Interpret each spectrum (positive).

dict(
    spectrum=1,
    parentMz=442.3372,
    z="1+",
    ms2={57.034: (9.5, "C3H5O+"), 57.071: (6.3, "C4H9+"), 59.050: (100.0, "C3H7O+"), 81.070: (5.7, "C6H9+"), 83.086: (4.6, "C6H11+"), 86.097: 7.1, 89.060: (4.6, "C4H9O2+"), 90.977: 4.0, 104.108: 5.7, 109.102: (4.9, "C8H13+"), 117.091: (36.7, "C6H13O2+"), 175.133: (7.2, "C9H19O3+"), 184.074: 8.4, 339.221: 5.4, 341.235: 4.2, 343.166: 5.6, 345.176: 10.6}
)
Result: [M+NH4]+ of C21H44O8; probably PPG (7), CC(O)COC(C)COC(C)COC(C)COC(C)COC(C)COC(C)CO or a near isomer. Likely class: Organooxygen compounds. tR 33.9 min.
Chance of each structure for C21H44O8 [M+NH4]+: 32% PPG (7), CC(O)COC(C)COC(C)COC(C)COC(C)COC(C)COC(C)CO; 6% CC(O)COCC(C)OCC(C)OCC(C)OCC(C)OCC(C)OCC(C)O; 62% other

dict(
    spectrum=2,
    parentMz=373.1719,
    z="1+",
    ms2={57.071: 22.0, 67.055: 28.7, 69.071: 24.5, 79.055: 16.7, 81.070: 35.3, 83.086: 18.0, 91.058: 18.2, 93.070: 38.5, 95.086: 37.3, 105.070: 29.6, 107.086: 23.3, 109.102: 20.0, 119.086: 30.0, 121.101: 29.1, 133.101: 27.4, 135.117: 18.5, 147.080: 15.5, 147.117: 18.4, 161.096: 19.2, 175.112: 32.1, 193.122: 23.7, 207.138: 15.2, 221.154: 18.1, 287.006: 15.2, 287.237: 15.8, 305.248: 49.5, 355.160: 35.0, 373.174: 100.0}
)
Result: Fragments with one fitting formula: 147.117 C11H15+, 135.117 C10H15+, 133.101 C10H13+, 121.101 C9H13+, 119.086 C9H11+, 109.102 C8H13+, 107.086 C8H11+, 105.070 C8H9+, 95.086 C7H11+, 93.070 C7H9+, 83.086 C6H11+, 81.070 C6H9+, 79.055 C6H7+, 69.071 C5H9+, 67.055 C5H7+, 57.071 C4H9+. No confident formula. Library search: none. tR 34.0 min.

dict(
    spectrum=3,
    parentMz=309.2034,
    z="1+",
    ms2={55.055: (2.8, "C4H7+"), 57.034: (4.1, "C3H5O+"), 57.071: (3.5, "C4H9+"), 59.050: (60.2, "C3H7O+"), 66.984: 4.0, 67.055: (5.5, "C5H7+"), 69.071: (4.6, "C5H9+"), 81.070: (9.9, "C6H9+"), 82.074: 2.9, 83.086: (5.2, "C6H11+"), 86.097: 3.0, 95.086: (10.3, "C7H11+"), 96.089: 3.3, 97.101: (3.2, "C7H13+"), 107.049: (3.7, "C7H7O+"), 109.102: (4.4, "C8H13+"), 110.105: 2.9, 111.042: (4.5, "C4H8NaO2+ loss of C12H22O2"), 111.117: (4.5, "C8H15+ loss of C8H15NaO4"), 117.091: (8.4, "C6H13O2+ loss of C10H17NaO2"), 123.117: (3.2, "C9H15+ loss of C7H15NaO4"), 172.032: 2.9, 181.085: 5.2, 221.151: 5.6, 240.099: 3.0, 264.945: 2.9, 294.835: 3.6, 309.203: (100.0, "precursor")}
)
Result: Ion C16H30NaO4+, likely [M+Na]+ of C16H30O4; structure open. tR 34.0 min.
Chance of each structure for C16H30O4 [M+Na]+: 16% 3-butanoyloxydodecanoic acid, CCCCCCCCCC(CC(=O)O)OC(=O)CCC; 3% CCCCCCCCCCC(OC(=O)CCC)C(=O)O (in silico); 81% other

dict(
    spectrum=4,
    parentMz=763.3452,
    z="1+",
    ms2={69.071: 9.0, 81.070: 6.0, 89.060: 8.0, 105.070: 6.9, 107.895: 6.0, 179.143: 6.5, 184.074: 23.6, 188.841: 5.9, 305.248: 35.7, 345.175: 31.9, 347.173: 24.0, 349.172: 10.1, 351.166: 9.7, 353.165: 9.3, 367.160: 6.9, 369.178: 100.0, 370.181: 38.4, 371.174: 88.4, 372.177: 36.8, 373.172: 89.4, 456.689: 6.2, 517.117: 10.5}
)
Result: Fragments with one fitting formula: 105.070 C8H9+, 89.060 C4H9O2+, 81.070 C6H9+, 69.071 C5H9+. No confident formula. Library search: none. tR 34.0 min.

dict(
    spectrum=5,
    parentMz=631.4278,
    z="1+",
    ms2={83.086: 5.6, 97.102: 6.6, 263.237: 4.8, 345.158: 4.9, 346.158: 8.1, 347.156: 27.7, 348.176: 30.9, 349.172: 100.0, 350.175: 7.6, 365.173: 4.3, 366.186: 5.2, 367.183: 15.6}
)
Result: Fragments with one fitting formula: 97.102 C7H13+, 83.086 C6H11+. No confident formula. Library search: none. tR 33.9 min.

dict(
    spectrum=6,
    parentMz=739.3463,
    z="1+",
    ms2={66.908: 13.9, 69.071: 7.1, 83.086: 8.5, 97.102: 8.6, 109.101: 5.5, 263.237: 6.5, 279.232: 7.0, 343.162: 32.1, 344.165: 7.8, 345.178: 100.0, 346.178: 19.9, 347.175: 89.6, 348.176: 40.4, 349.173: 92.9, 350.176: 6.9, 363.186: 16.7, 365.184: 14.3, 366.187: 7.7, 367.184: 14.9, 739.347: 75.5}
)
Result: Fragments with one fitting formula: 109.101 C8H13+, 97.102 C7H13+, 83.086 C6H11+, 69.071 C5H9+. No confident formula. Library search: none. tR 33.9 min.

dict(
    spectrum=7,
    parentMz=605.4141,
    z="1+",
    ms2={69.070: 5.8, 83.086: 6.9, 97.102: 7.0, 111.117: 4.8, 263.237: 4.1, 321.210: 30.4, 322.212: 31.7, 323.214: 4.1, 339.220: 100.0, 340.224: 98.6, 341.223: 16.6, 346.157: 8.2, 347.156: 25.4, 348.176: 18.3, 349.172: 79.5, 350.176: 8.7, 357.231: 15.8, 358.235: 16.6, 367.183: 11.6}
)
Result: Fragments with one fitting formula: 97.102 C7H13+, 83.086 C6H11+, 69.070 C5H9+. No confident formula. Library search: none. tR 34.0 min.

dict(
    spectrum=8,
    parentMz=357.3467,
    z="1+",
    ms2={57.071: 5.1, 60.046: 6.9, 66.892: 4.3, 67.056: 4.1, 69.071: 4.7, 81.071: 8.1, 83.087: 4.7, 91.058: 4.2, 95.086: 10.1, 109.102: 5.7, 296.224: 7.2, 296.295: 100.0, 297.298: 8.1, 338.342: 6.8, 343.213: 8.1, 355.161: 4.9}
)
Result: Fragments with one fitting formula: 109.102 C8H13+, 95.086 C7H11+. Tentative formulas, best first: C21H45N2O2+ 0.18. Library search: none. tR 34.0 min.

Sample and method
Sample origin: Bathymodiolus azoricus
Mass spectrometer: Q Exactive
Preparation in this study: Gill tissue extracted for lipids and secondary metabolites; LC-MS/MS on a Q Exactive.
Material: gill tissue
Data set: Bathymodiolus comp
MassIVE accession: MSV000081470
